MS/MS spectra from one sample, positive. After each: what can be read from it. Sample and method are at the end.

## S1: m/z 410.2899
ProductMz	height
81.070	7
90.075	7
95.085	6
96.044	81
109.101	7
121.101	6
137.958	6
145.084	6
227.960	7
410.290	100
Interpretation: Composition C23H40NO5+; not identified further. This scan alone may not settle the call. Eluted at 263 s.
Annotated peaks: 81.070 = C6H9+; 95.085 = C7H11+; 96.044 = C5H6NO+; 109.101 = C8H13+; 121.101 = C9H13+; 410.290 = C23H40NO5+ (precursor)

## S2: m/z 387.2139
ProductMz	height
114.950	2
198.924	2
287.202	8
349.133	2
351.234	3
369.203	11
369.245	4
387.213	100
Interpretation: Ion C21H32NaO5+, likely [M+Na]+ of C21H32O5; structure open. Eluted at 266 s.
Structure candidates for C21H32O5 [M+Na]+, most likely first: Tetrahydrocortisone, CC12CCC(O)CC1CCC1C2C(=O)CC2(C)C1CCC2(O)C(=O)CO (0.20); something else (0.80)
Annotated peaks: 287.202 = C19H27O2+ loss of C2H5NaO3; 369.203 = C21H30NaO4+ loss of H2O; 387.213 = C21H32NaO5+ (precursor)

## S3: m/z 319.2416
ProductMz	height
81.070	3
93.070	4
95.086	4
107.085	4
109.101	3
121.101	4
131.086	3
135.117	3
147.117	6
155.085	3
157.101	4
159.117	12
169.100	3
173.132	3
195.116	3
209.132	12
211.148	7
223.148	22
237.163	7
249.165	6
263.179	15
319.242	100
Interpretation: Ion formula probably C24H31+. Eluted at 267 s.
Annotated peaks: 81.070 = C6H9+; 93.070 = C7H9+; 95.086 = C7H11+; 107.085 = C8H11+; 109.101 = C8H13+; 121.101 = C9H13+ loss of C15H18; 131.086 = C10H11+ loss of C14H20; 135.117 = C10H15+ loss of C14H16; 147.117 = C11H15+ loss of C13H16; 155.085 = C12H11+ loss of C12H20; 157.101 = C12H13+ loss of C12H18; 159.117 = C12H15+ loss of C12H16; 169.100 = C13H13+ loss of C11H18; 173.132 = C13H17+ loss of C11H14; 195.116 = C15H15+ loss of C9H16; 209.132 = C16H17+ loss of C8H14; 211.148 = C16H19+ loss of C8H12; 223.148 = C17H19+ loss of C7H12; 237.163 = C18H21+ loss of C6H10; 249.165 = C19H21+ loss of C5H10; 263.179 = C20H23+ loss of C4H8; 319.242 = C24H31+ (precursor)

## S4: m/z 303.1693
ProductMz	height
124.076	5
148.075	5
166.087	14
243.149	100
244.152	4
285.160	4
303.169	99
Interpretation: Tentatively CCC1=C(C)C(=O)NC1=Cc1[nH]c(C)c(CCC(=O)O)c1C or a related isomer (C17H22N2O3, [M+H]+). Likely class: Tetrapyrroles and derivatives. Eluted at 274 s.
Structure candidates for C17H22N2O3 [M+H]+, most likely first: CCC1=C(C)C(=O)NC1=Cc1[nH]c(C)c(CCC(=O)O)c1C (0.29); CCC1=C(CC)C(=Cc2[nH]cc(CCC(=O)O)c2C)NC1=O (0.05); CCC1=C(C)C(=O)NC1=Cc1cc(C)c(CCCC(=O)O)[nH]1 (0.04); something else (0.62)
Annotated peaks: 124.076 = C7H10NO+ loss of C10H13NO2; 148.075 = C9H10NO+ loss of C8H13NO2; 166.087 = C9H12NO2+ loss of C8H11NO; 243.149 = C15H19N2O+ loss of C2H4O2; 303.169 = C17H23N2O3+ (precursor)

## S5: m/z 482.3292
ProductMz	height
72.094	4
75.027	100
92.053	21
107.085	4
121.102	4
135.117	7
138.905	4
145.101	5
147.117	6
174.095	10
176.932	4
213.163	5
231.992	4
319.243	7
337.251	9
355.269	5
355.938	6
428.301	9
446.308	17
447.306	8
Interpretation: Ion C27H48NO4S+, likely [M+H]+ of C27H47NO4S; structure open. Eluted at 275 s.
Structure candidates for C27H47NO4S [M+H]+, most likely first: CSCCNC(=O)CCC(C)C1CCC2C3C(O)C(O)C4CC(O)CCC4(C)C3CCC12C (0.45); CSCCNC(=O)CCC(C)C1CCC2C3C(O)CC4CC(O)CCC4(C)C3CC(O)C12C (0.21); something else (0.34)
Annotated peaks: 75.027 = C3H7S+; 92.053 = C3H10NS+; 107.085 = C8H11+; 121.102 = C9H13+; 135.117 = C10H15+; 145.101 = C11H13+; 147.117 = C11H15+; 174.095 = C8H16NOS+; 319.243 = C24H31+ loss of C3H17NO4S; 446.308 = C27H44NO2S+ loss of 2 H2O

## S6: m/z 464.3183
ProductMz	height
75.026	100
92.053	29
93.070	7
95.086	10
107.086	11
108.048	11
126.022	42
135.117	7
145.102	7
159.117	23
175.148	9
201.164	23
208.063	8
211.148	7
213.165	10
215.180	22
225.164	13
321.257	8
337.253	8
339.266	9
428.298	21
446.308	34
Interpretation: Ion formula probably C27H46NO3S+. Eluted at 275 s.
Annotated peaks: 75.026 = C3H7S+; 92.053 = C3H10NS+; 93.070 = C7H9+; 95.086 = C7H11+; 107.086 = C8H11+; 108.048 = C3H10NOS+; 126.022 = C2H8NO3S+; 135.117 = C10H15+; 145.102 = C11H13+; 159.117 = C12H15+; 175.148 = C13H19+; 201.164 = C15H21+; 211.148 = C16H19+; 215.180 = C16H23+; 225.164 = C17H21+; 321.257 = C24H33+ loss of C3H13NO3S; 337.253 = C24H33O+ loss of C3H13NO2S; 428.298 = C27H42NOS+ loss of 2 H2O; 446.308 = C27H44NO2S+ loss of H2O

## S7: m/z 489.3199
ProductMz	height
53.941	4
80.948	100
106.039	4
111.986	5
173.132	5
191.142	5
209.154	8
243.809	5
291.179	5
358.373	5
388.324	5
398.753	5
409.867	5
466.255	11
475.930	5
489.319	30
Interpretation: Ion formula probably C29H45O6+. This scan alone may not settle the call. Some main peaks are unassigned, so the spectrum may be mixed. Eluted at 276 s.

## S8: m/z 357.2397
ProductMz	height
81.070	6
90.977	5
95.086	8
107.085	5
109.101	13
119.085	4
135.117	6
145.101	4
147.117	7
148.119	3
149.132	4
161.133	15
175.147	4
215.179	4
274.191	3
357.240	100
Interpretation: Ion formula probably C21H34NaO3+. This scan alone may not settle the call. Eluted at 278 s.
Structure candidates for C21H34O3 [M+Na]+, most likely first: CC(=O)C1CCC2C3CC(O)C4CC(O)CCC4(C)C3CCC12C (0.11); 5alpha-pregnan-3alpha,11beta-diol-20-one, CC(=O)C1CCC2C3CCC4CC(O)CCC4(C)C3C(O)CC12C (0.04); CC(=O)C1(O)CCC2C3CCC4CC(O)CCC4(C)C3CCC21C (0.03); something else (0.82)
Annotated peaks: 81.070 = C6H9+; 95.086 = C7H11+; 107.085 = C8H11+; 109.101 = C8H13+; 119.085 = C9H11+; 135.117 = C10H15+; 145.101 = C11H13+; 147.117 = C11H15+; 149.132 = C11H17+; 161.133 = C12H17+ loss of C9H17NaO3; 175.147 = C13H19+ loss of C8H15NaO3; 215.179 = C16H23+ loss of C5H11NaO3; 357.240 = C21H34NaO3+ (precursor)

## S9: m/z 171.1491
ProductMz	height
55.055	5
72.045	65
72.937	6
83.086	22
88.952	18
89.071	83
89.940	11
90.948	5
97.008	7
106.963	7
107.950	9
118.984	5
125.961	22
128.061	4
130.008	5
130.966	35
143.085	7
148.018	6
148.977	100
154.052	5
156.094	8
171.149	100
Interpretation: Ion formula probably C9H19N2O+. Eluted at 287 s.

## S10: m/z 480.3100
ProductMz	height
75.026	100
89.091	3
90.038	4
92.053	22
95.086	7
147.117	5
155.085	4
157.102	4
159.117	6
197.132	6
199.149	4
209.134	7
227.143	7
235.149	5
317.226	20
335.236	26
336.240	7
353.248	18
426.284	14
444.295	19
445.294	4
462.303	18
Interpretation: Low-mass fragments fit 159.117 C12H15+, 95.086 C7H11+. Eluted at 288 s.

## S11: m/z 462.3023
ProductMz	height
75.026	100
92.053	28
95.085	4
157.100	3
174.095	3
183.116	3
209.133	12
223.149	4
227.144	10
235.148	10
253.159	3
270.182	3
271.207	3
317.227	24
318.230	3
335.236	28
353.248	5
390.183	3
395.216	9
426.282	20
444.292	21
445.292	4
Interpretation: Tentatively CSCCNC(=O)CCC(C)C1CCC2C3C(=O)CC4CC(O)CCC4(C)C3CC(O)C12C (C27H45NO4S, [M+H-H2O]+). Eluted at 288 s.
Structure candidates for C27H45NO4S [M+H-H2O]+, most likely first: CSCCNC(=O)CCC(C)C1CCC2C3C(=O)CC4CC(O)CCC4(C)C3CC(O)C12C (0.57); something else (0.43)
Annotated peaks: 75.026 = C3H7S+; 92.053 = C3H10NS+; 95.085 = C7H11+; 209.133 = C16H17+; 235.148 = C18H19+; 317.227 = C24H29+ loss of C3H15NO3S; 335.236 = C24H31O+ loss of C3H13NO2S; 353.248 = C24H33O2+ loss of C3H11NOS; 426.282 = C27H40NOS+ loss of 2 H2O; 444.292 = C27H42NO2S+ loss of H2O

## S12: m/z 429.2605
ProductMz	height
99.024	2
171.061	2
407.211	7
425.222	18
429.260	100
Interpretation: Ion formula probably C24H38NaO5+. This scan alone may not settle the call. Eluted at 289 s.

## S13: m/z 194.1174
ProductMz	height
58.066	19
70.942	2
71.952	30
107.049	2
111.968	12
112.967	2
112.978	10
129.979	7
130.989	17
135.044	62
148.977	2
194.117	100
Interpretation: Ion C11H16NO2+, likely [M]+ of C11H16NO2; structure open. Eluted at 296 s.
Structure candidates for C11H16NO2 [M]+, most likely first: (4-carboxyphenyl)methyl-trimethylazanium, C[N+](C)(C)Cc1ccc(C(=O)O)cc1 (0.48); (3-carboxyphenyl)methyl-trimethylazanium, C[N+](C)(C)Cc1cccc(C(=O)O)c1 (0.03); something else (0.49)
Annotated peaks: 58.066 = C3H8N+ loss of C8H8O2; 135.044 = C8H7O2+ loss of C3H9N; 194.117 = C11H16NO2+ (precursor)

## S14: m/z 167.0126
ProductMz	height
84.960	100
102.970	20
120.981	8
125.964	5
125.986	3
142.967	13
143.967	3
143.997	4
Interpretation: Reads as inorganic or metal-containing ion. Eluted at 301 s.

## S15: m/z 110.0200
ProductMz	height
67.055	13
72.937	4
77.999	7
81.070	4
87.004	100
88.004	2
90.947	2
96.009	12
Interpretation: Reads as magnesium adduct ion (MgC2H4N3O+). This scan alone may not settle the call. Eluted at 301 s.

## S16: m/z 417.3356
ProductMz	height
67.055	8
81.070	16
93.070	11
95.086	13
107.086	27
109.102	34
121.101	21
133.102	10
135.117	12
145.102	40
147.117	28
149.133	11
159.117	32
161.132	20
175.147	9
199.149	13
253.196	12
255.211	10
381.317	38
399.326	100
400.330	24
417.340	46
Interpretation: Ion C27H45O3+, likely [M+H-2H2O]+ of C27H48O5; structure open. Eluted at 302 s.
Structure candidates for C27H48O5 [M+H-2H2O]+, most likely first: CC(CO)CC(O)CC(C)C1CCC2C3C(O)CC4CC(O)CCC4(C)C3CC(O)C12C (0.06); Latimerol, CC(CCCC(CO)CO)C1CCC2C3C(O)CC4CC(O)CCC4(C)C3CC(O)C12C (0.05); 5beta-Bufol, CC(CCCC(C)(O)CO)C1CCC2C3C(O)CC4CC(O)CCC4(C)C3CC(O)C12C (0.04); something else (0.85)
Annotated peaks: 67.055 = C5H7+; 81.070 = C6H9+; 93.070 = C7H9+; 95.086 = C7H11+; 107.086 = C8H11+; 109.102 = C8H13+; 121.101 = C9H13+; 133.102 = C10H13+; 135.117 = C10H15+; 145.102 = C11H13+; 147.117 = C11H15+; 149.133 = C11H17+; 159.117 = C12H15+; 161.132 = C12H17+; 175.147 = C13H19+; 199.149 = C15H19+; 255.211 = C19H27+ loss of C8H18O3; 399.326 = C27H43O2+ loss of H2O; 417.340 = C27H45O3+ (precursor)

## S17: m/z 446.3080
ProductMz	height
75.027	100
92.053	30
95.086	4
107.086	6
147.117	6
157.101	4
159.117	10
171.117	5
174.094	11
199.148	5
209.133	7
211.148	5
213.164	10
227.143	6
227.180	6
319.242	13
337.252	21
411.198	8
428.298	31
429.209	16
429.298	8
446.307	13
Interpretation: Tentatively CSCCNC(=O)CCC(C)C1CCC2C3C(O)CC4CC(O)CCC4(C)C3CC(O)C12C (C27H47NO4S, [M+H-2H2O]+). Eluted at 306 s.
Structure candidates for C27H47NO4S [M+H-2H2O]+, most likely first: CSCCNC(=O)CCC(C)C1CCC2C3C(O)CC4CC(O)CCC4(C)C3CC(O)C12C (0.67); something else (0.33)
Annotated peaks: 75.027 = C3H7S+; 92.053 = C3H10NS+; 95.086 = C7H11+; 107.086 = C8H11+; 147.117 = C11H15+; 157.101 = C12H13+; 159.117 = C12H15+; 171.117 = C13H15+; 174.094 = C8H16NOS+; 199.148 = C15H19+; 209.133 = C16H17+; 211.148 = C16H19+; 213.164 = C16H21+; 227.143 = C16H19O+; 227.180 = C17H23+; 319.242 = C24H31+ loss of C3H13NO2S; 337.252 = C24H33O+ loss of C3H11NOS; 428.298 = C27H42NOS+ loss of H2O; 446.307 = C27H44NO2S+ (precursor)

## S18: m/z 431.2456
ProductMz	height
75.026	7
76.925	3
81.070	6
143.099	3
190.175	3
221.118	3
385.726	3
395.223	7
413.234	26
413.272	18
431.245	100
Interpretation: Mass differences fit H2O to 413.234, 2 H2O to 395.223. Low-mass fragments fit 81.070 C6H9+. Eluted at 308 s.

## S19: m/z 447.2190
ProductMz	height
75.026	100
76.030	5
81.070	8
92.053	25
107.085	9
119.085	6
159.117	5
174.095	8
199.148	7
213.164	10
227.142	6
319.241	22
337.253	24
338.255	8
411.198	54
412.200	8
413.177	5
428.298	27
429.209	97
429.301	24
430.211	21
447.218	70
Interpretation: Mass differences fit H2O to 429.209, 2 H2O to 411.198. Low-mass fragments fit 159.117 C12H15+, 119.085 C9H11+, 107.085 C8H11+, 81.070 C6H9+. Formula candidates: C25H35O5S+, score 0.26. Eluted at 309 s.

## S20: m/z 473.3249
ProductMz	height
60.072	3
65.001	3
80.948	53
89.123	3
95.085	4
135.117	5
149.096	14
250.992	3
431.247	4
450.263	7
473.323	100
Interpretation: Composition C29H45O5+; not identified further. This scan alone may not settle the call. Eluted at 310 s.

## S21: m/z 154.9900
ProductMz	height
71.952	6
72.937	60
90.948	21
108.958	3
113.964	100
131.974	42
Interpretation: Reads as inorganic or metal-containing ion. Eluted at 311 s.

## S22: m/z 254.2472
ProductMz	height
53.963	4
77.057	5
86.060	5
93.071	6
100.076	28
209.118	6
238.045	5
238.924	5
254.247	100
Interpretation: Ion formula probably C16H32NO+. Eluted at 313 s.
Annotated peaks: 86.060 = C4H8NO+ loss of C12H24; 93.071 = C7H9+ loss of C9H23NO; 100.076 = C5H10NO+ loss of C11H22; 254.247 = C16H32NO+ (precursor)

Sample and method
Organism: Rattus
MS platform: Q Exactive
Preparation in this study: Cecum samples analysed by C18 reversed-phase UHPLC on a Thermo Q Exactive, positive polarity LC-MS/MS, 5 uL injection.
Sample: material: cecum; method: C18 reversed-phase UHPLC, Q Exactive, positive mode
Data set: SEED - Rat Cecum
